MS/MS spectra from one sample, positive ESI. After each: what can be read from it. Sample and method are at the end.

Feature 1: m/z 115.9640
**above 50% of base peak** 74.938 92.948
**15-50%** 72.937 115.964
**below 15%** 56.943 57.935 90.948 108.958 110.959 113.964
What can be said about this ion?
Likely inorganic or metal-containing ion. It comes off at 741 s.

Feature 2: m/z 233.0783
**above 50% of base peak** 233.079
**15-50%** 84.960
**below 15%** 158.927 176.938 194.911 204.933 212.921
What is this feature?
Likely inorganic or metal-containing ion. It comes off at 736 s.

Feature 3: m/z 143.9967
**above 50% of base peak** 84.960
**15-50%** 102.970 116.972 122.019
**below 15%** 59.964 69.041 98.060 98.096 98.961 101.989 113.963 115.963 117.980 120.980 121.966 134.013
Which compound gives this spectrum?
Likely inorganic or metal-containing ion. It comes off at 746 s.

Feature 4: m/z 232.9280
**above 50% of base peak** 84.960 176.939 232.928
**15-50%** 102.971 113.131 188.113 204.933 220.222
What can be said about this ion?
Likely inorganic or metal-containing ion. It comes off at 747 s.

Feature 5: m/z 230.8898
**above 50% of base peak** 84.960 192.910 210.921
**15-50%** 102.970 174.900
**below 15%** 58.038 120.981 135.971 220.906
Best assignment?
Likely inorganic or metal-containing ion. It comes off at 743 s.

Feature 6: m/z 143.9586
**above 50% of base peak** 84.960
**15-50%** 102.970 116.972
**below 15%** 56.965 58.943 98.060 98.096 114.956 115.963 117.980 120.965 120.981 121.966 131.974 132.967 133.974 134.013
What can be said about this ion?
Likely inorganic or metal-containing ion. It comes off at 742 s.

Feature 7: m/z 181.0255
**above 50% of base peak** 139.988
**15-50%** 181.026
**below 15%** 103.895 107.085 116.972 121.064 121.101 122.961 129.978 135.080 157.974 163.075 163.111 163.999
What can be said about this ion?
Likely inorganic or metal-containing ion. This scan alone may not settle the call. It comes off at 736 s.

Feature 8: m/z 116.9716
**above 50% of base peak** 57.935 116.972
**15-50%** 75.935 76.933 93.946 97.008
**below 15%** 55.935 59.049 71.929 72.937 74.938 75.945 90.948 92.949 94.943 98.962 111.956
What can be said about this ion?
Likely inorganic or metal-containing ion. It comes off at 740 s.

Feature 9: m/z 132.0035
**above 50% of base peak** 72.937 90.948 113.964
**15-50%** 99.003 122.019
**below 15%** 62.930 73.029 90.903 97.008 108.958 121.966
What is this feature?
Likely inorganic or metal-containing ion. This scan alone may not settle the call. It comes off at 746 s.

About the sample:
Source given for the study: environmental samples
Acquired on: Q Exactive
Preparation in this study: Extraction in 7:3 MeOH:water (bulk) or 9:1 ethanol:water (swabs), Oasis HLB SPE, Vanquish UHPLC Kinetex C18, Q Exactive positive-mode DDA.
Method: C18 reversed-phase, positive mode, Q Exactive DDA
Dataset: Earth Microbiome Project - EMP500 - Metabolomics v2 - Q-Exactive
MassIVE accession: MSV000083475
